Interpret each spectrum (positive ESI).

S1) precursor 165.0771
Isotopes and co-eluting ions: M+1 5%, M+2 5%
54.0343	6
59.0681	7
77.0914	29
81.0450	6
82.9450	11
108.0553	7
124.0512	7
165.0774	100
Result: Tentative composition C7H9N4O+. This scan alone may not settle the call. RT 0.6 min. CE 53.

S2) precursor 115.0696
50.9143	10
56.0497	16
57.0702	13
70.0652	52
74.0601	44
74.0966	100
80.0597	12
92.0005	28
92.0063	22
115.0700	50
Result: Tentative composition C4H8N3O+. What was isolated is the M+1 isotope of that ion. RT 0.7 min. CE 53.

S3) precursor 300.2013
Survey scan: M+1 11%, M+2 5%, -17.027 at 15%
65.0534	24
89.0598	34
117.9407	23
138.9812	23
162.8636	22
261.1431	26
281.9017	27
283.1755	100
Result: Composition C12H30NO7+; not identified further. This scan alone may not settle the call. Much of the strong signal is not assigned to this ion. RT 0.7 min. CE 53.

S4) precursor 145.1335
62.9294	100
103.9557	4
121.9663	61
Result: Tentative composition C7H17N2O+. Another ion of the same compound would help confirm this. Much of the strong signal is not assigned to this ion. The spectrum may be mixed. RT 0.7 min. CE 53.

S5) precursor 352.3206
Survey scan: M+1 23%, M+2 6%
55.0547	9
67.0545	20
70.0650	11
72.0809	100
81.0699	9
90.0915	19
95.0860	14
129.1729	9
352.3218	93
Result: Tentatively 2-(dimethylamino)ethyl (9Z,12Z)-octadeca-9,12-dienoate, CCCCCC=CCC=CCCCCCCCC(=O)OCCN(C)C or a related isomer (C22H41NO2, [M+H]+). Class: Fatty Acyls. RT 0.6 min. CE 53.
Structure candidates for C22H41NO2 [M+H]+, most likely first: 2-(dimethylamino)ethyl (9Z,12Z)-octadeca-9,12-dienoate, CCCCCC=CCC=CCCCCCCCC(=O)OCCN(C)C (0.55) | N-(1-hydroxybutan-2-yl)octadeca-9,12-dienamide, CCCCCC=CCC=CCCCCCCCC(=O)NC(CC)CO (0.05) | other (0.40)
Peaks: 55.0547 C4H7+ | 67.0545 C5H7+ | 70.0650 C4H8N+ | 72.0809 C4H10N+ | 81.0699 C6H9+ | 90.0915 C4H12NO+ | 95.0860 C7H11+ | 352.3218 C22H42NO2+ (precursor)

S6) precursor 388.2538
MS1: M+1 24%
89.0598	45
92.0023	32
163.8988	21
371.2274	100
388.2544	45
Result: Tentatively Octaethylene glycol, OCCOCCOCCOCCOCCOCCOCCOCCO (C16H34O9, [M+NH4]+). RT 0.7 min. CE 53.
Structure candidates for C16H34O9 [M+NH4]+, most likely first: Octaethylene glycol, OCCOCCOCCOCCOCCOCCOCCOCCO (0.65) | other (0.35)
Peaks: 89.0598 C4H9O2+ | 371.2274 C16H35O9+ loss of NH3 | 388.2544 C16H38NO9+ (precursor)

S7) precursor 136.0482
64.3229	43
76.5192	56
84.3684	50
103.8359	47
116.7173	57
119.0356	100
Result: Tentative composition C4H7N3NaO+. Another ion of the same compound would help confirm this. The spectrum may be mixed. RT 0.6 min. CE 53.

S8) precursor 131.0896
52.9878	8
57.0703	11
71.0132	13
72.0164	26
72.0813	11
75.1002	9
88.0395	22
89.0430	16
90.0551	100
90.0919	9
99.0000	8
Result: Likely formula C6H11NO2 ([M+H]+, ion C6H12NO2+). What was isolated is the M+1 isotope of that ion. The spectrum may be mixed. RT 0.7 min. CE 53.

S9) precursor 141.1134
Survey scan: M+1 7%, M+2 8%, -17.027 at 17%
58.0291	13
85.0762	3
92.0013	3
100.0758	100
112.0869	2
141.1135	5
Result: Tentative composition C6H13N4+. This scan alone may not settle the call. RT 0.7 min. CE 53.

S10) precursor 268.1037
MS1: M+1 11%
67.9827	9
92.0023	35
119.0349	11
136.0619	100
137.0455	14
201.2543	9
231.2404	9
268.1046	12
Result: [M+H]+ of C10H13N5O4, probably Adenosine, Nc1ncnc2c1ncn2C1OC(CO)C(O)C1O. Class: Purine nucleosides. RT 0.7 min. CE 53.
Structure candidates for C10H13N5O4 [M+H]+, most likely first: Adenosine, Nc1ncnc2c1ncn2C1OC(CO)C(O)C1O (0.81) | other (0.19)
Peaks: 136.0619 C5H6N5+ protonated adenine | 137.0455 C5H5N4O+ | 268.1046 C10H14N5O4+ (precursor)

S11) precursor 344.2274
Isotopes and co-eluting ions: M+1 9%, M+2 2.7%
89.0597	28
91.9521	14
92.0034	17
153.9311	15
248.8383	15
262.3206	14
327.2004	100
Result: Composition C14H34NO8+; not identified further. This scan alone may not settle the call. RT 0.7 min. CE 53.

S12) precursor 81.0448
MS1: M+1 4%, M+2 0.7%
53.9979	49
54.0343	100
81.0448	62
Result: Likely formula C4H4N2 ([M+H]+, ion C4H5N2+). RT 0.8 min. CE 53.
Structure candidates for C4H4N2 [M+H]+, most likely first: Pyrimidine, c1cncnc1 (0.25) | Pyrazine, c1cnccn1 (0.11) | Pyridazine, c1ccnnc1 (0.05) | other (0.59)
Peaks: 54.0343 C3H4N+ loss of HCN | 81.0448 C4H5N2+ (precursor)

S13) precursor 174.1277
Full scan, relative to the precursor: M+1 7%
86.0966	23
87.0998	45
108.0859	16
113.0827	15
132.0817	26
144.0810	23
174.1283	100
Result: Tentative composition C12H16N+. RT 0.7 min. CE 53.

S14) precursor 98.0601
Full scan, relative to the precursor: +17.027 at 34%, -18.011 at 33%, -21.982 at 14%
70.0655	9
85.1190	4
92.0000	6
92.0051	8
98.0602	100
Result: Tentative composition C5H8NO+. RT 0.6 min. CE 53.

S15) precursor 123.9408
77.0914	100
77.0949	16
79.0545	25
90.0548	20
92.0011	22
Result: No confident match or formula. The spectrum may be mixed. RT 0.6 min. CE 53.

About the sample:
Acquired on: Thermo Q Exactive Orbitrap
Study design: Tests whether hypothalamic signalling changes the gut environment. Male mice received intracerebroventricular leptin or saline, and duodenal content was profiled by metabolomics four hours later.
Run type: blank
Dataset: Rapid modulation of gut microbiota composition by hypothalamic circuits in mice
